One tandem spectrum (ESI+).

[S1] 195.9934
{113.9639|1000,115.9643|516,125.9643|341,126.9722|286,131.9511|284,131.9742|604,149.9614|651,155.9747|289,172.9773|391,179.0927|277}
Likely inorganic or metal-containing ion. Observed at 658 s.

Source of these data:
Organism or sample type: Homo sapiens
Acquired on: Q Exactive
Study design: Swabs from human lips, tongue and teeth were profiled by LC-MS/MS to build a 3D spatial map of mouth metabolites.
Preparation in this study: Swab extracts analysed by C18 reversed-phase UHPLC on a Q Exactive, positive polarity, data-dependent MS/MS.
Method: C18 RP-UHPLC, Q Exactive, positive mode
Material: mouth swab
Data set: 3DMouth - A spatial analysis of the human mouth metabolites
